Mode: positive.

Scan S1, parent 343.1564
105.0342	983	C7H5O+
106.0395	110
163.0773	999	C10H11O2+
164.0805	87
341.2764	28
Assignment: Tentatively Di(propylene glycol) dibenzoate, CC(COCC(C)OC(=O)c1ccccc1)OC(=O)c1ccccc1 (C20H22O5, [M+H]+). Estimated probability 0.61. Observed at 8.3 min.
Structure candidates for C20H22O5 [M+H]+, most likely first: Di(propylene glycol) dibenzoate, CC(COCC(C)OC(=O)c1ccccc1)OC(=O)c1ccccc1 61%; 2-(2-benzoyloxypropoxy)propyl benzoate, CC(COC(=O)c1ccccc1)OCC(C)OC(=O)c1ccccc1 11%; 3-(3-benzoyloxypropoxy)propyl benzoate, O=C(OCCCOCCCOC(=O)c1ccccc1)c1ccccc1 10%; 2-(1-benzoyloxypropan-2-yloxy)propyl benzoate, CC(COC(=O)c1ccccc1)OC(C)COC(=O)c1ccccc1 9%; none of these 9%

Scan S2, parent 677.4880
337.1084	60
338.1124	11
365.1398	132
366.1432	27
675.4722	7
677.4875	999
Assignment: Tentative composition C34H70NaO11+. Another ion of the same compound would help confirm this. Observed at 7.8 min.

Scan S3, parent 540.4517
87.0438	84	C4H7O2+
89.0612	345
115.0767	194	C6H11O2+
117.0916	133	C6H13O2+
121.0693	89
133.0866	999
134.0906	85
149.0619	120	C9H9O2+
177.1137	447
195.1232	82	C8H19O5+
239.1481	107	C10H23O6+
327.2037	303	C14H31O8+
523.4225	142	C28H59O8+
537.3652	100
Assignment: Tentative composition C28H62NO8+. This scan alone may not settle the call. Estimated probability 0.67. Observed at 8.0 min.
Structure candidates for C28H58O8 [M+NH4]+, most likely first: CCCCCCCCCCCCCCOCCOCCOCCOCCOCCOCCOCCO 35%; none of these 65%

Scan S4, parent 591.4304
411.3657	999	C29H47O+
412.3688	311
413.3730	47
429.3765	44	C29H49O2+
589.4333	160
Assignment: C35H59O7+; most likely C35H58O7 as [M+H]+. No structure assigned. This scan alone may not settle the call. Estimated probability 0.88. Observed at 8.0 min.
Structure candidates for C35H58O7 [M+H]+, most likely first: CCC(CCC(C)C1CCC2C3C(=O)C=C4CC(OC5OC(CO)C(O)C(O)C5O)CCC4(C)C3CCC12C)C(C)C 43%; none of these 57%

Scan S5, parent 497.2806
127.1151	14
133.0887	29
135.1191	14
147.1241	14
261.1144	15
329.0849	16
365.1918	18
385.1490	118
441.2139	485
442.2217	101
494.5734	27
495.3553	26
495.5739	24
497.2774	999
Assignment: The ion is C28H43NaO4P+. Another ion of the same compound would help confirm this. Observed at 8.2 min.

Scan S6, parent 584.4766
71.0879	119	C5H11+
89.0607	631	C4H9O2+
103.0758	120	C5H11O2+
117.0918	226	C6H13O2+
133.0863	999	C6H13O3+
177.1164	285
197.2303	123
329.3167	131
371.2315	165	C16H35O9+
395.2028	144
567.4607	195
581.2981	178
581.4038	136
582.4039	169
Assignment: Tentative composition C30H66NO9+. Estimated probability 0.58. Observed at 8.1 min.

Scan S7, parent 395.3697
81.0710	258	C6H9+
95.0864	288	C7H11+
105.0698	230	C8H9+
107.0866	212	C8H11+
109.1022	225	C8H13+
131.0860	331	C10H11+
133.1022	465	C10H13+
145.1026	999	C11H13+
147.1178	544	C11H15+
157.1022	208	C12H13+
159.1181	979	C12H15+
173.1327	243	C13H17+
199.1487	235	C15H19+
395.3695	734	precursor
Assignment: Tentative composition C29H47+. Estimated probability 0.88. Observed at 9.3 min.
Structure candidates, most likely first: Ikshusterol, CCC(CCC(C)C1CCC2C3C(O)C=C4CC(O)CCC4(C)C3CCC12C)C(C)C as [M+H-2H2O]+ 19%; Stigmast-4-ene-3,6-diol, CCC(CCC(C)C1CCC2C3CC(O)C4=CC(O)CCC4(C)C3CCC12C)C(C)C as [M+H-2H2O]+ 4%; CCC(CCC(C)C1CCC2C3C=CC4=CC=CCC4(C)C3CCC12C)C(C)C as [M+H]+ 4%; none of these 73%

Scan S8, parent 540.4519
71.0851	75	C5H11+
85.1033	110	C6H13+
89.0606	378
115.0749	140	C6H11O2+
133.0867	803
169.0260	63
177.1135	285
239.1531	70
327.2059	181	C14H31O8+
441.2221	188
497.2833	999
498.2849	236
523.4218	136	C28H59O8+
537.3491	121
Assignment: The ion is C28H62NO8+. This scan alone may not settle the call. Estimated probability 0.95. Observed at 8.1 min.

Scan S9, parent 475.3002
89.0237	36
139.0029	28
145.0876	31
147.1192	26
251.0484	776
252.0526	107
307.1123	999	C16H20O4P+
308.1162	179
309.1164	24
325.1232	23
363.1746	840	C20H28O4P+
364.1778	173
419.2397	95	C24H36O4P+
472.3363	54
Assignment: C28H44O4P+; most likely C28H43O4P as [M+H]+. No structure assigned. Estimated probability 0.90. Observed at 8.1 min.
Structure candidates for C28H43O4P [M+H]+, most likely first: bis(2,4-ditert-butylphenyl) hydrogen phosphate, CC(C)(C)c1ccc(OP(=O)(O)Oc2ccc(C(C)(C)C)cc2C(C)(C)C)c(C(C)(C)C)c1 30%; bis(2,6-ditert-butylphenyl) hydrogen phosphate, CC(C)(C)c1cccc(C(C)(C)C)c1OP(=O)(O)Oc1c(C(C)(C)C)cccc1C(C)(C)C 7%; CC(C)(C)CC(C)(C)c1ccc(OP(=O)(O)Oc2ccc(C(C)(C)CC(C)(C)C)cc2)cc1 4%; bis(3,5-ditert-butylphenyl) hydrogen phosphate, CC(C)(C)c1cc(OP(=O)(O)Oc2cc(C(C)(C)C)cc(C(C)(C)C)c2)cc(C(C)(C)C)c1 3%; none of these 56%

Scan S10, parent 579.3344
152.9960	64	C3H6O5P+
162.9802	69	C4H4O5P+
180.9912	456	C4H6O6P+
199.0022	88
216.9911	67	C7H6O6P+
219.0066	76	C7H8O6P+
235.0022	335
237.0532	88	C8H14O6P+
244.9864	188	C8H6O7P+
262.9972	999
264.0006	94
319.0603	137
393.1342	60	C16H26O9P+
449.1974	76	C20H34O9P+
Assignment: C28H52O10P+; most likely C28H51O10P as [M+H]+. No structure assigned. This scan alone may not settle the call. Estimated probability 0.74. Observed at 8.2 min.
Structure candidates for C28H51O10P [M+H]+, most likely first: CCCCOC(=O)CC(C(=O)OCCCC)P(=O)(OCCCC)C(CC(=O)OCCCC)C(=O)OCCCC (in silico) 13%; none of these 87%

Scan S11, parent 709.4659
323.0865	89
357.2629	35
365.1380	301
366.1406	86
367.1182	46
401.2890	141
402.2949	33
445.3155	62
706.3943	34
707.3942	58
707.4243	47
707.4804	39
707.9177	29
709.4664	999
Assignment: Candidate ion formulas, none certain: C43H65O8+, score 0.13. Observed at 8.7 min.

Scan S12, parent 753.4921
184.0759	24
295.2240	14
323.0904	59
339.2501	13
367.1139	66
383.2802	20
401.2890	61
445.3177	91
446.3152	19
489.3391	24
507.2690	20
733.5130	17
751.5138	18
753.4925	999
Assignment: Unassigned. Observed at 8.7 min.

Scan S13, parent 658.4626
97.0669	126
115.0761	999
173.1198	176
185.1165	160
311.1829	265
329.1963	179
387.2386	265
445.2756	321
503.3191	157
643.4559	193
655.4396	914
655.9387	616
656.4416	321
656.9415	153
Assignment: No annotation. Observed at 9.0 min.

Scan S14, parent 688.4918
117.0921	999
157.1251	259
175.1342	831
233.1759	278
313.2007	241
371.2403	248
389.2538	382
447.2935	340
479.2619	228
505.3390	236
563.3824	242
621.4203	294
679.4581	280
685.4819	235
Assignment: Small ions: 157.1251 C9H17O2+. Observed at 9.0 min.

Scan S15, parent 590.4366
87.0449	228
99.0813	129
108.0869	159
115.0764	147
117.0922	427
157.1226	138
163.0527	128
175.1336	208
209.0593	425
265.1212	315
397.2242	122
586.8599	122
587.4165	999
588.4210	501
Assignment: Candidate ion formulas, none certain: C30H60N3O8+, score 0.09. Small ions: 87.0449 C4H7O2+. Observed at 8.4 min.

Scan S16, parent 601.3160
179.0696	109
259.0359	137
315.0995	358
316.1033	51
443.1821	29	C19H33NaO8P+
471.1798	83	C20H33NaO9P+
499.2476	84
500.2511	30
501.2643	49
527.2422	135	C24H41NaO9P+
528.2459	37
545.2521	155	C24H43NaO10P+
546.2584	41
601.3157	999	precursor
Assignment: C28H51NaO10P+; most likely C28H51O10P as [M+Na]+. No structure assigned. This scan alone may not settle the call. Estimated probability 0.78. Observed at 8.2 min.

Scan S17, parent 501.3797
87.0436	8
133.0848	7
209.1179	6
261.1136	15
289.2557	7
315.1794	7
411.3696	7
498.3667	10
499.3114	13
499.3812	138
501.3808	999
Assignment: Tentative composition C26H54NaO7+. Another ion of the same compound would help confirm this. Observed at 8.0 min.

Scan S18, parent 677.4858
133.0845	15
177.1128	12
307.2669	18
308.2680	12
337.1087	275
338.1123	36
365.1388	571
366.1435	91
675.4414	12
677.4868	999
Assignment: Tentative composition C34H70NaO11+. Another ion of the same compound would help confirm this. Observed at 8.0 min.

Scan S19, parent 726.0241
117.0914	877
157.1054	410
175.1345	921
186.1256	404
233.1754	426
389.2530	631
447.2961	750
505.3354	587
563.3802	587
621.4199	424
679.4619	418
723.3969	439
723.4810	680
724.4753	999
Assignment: Unknown. Observed at 9.2 min.

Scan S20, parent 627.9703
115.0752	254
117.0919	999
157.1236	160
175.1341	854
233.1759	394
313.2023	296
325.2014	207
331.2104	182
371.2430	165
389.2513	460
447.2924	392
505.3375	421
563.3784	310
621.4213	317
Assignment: Unassigned. Observed at 8.6 min.

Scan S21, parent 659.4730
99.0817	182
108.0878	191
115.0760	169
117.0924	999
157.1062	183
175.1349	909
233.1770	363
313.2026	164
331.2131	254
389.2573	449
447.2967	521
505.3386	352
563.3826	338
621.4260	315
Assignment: Not annotated. Observed at 8.8 min.

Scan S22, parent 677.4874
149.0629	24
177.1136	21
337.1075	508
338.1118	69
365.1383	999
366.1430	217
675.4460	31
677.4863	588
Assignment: Tentative composition C34H70NaO11+. Another ion of the same compound would help confirm this. Observed at 8.1 min.

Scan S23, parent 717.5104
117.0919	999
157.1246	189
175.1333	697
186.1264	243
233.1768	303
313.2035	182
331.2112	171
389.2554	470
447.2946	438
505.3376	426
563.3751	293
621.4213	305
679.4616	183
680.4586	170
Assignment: Candidate ion formulas, none certain: C39H74O9P+, score 0.31. Observed at 9.2 min.

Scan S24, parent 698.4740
89.0601	25
115.0755	86	C6H11O2+
117.0919	26	C6H13O2+
133.0868	30
144.0766	28
177.1127	28
339.2911	50	C21H39O3+
389.2510	37
447.2989	31
505.3383	28	C26H50O7P+
695.4880	31
696.4252	37
696.4916	27
698.4734	999	precursor
Assignment: C38H69NO8P+; most likely C38H68NO8P as [M+H]+. No structure assigned. This scan alone may not settle the call. Estimated probability 0.77. Observed at 9.2 min.

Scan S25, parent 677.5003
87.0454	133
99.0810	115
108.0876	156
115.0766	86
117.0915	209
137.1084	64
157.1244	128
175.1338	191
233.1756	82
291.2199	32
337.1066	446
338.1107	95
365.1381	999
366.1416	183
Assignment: Tentative composition C37H70N2NaO7+. This scan alone may not settle the call. Observed at 9.0 min.

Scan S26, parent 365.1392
81.0714	75	C6H9+
95.0865	95	C7H11+
117.0710	44	C9H9+
131.0849	56	C10H11+
133.1009	53	C10H13+
145.1016	197	C11H13+
147.1199	78
149.0246	52	C8H5O3+
159.1171	175	C12H15+
171.1162	45	C13H15+
173.1345	48
199.1509	48
243.1017	64	C15H15O3+
365.1399	999	precursor
Assignment: Tentative composition C22H21O5+. Estimated probability 0.68. Observed at 8.8 min.

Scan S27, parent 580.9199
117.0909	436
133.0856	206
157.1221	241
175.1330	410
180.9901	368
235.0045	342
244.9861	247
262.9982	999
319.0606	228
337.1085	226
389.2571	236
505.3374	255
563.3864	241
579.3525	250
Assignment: Unknown. Observed at 8.2 min.

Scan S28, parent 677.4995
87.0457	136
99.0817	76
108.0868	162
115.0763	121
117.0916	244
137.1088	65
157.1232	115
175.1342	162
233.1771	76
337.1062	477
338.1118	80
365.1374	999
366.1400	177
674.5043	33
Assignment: Tentative composition C37H70N2NaO7+. This scan alone may not settle the call. Observed at 9.1 min.

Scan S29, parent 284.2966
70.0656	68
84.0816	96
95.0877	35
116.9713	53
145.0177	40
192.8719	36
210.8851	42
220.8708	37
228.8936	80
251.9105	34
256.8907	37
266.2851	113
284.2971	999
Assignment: C18H38NO+; most likely C18H37NO as [M+H]+. No structure assigned. Observed at 9.3 min.

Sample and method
Organism or sample type: Homo sapiens
MS platform: maXis
Preparation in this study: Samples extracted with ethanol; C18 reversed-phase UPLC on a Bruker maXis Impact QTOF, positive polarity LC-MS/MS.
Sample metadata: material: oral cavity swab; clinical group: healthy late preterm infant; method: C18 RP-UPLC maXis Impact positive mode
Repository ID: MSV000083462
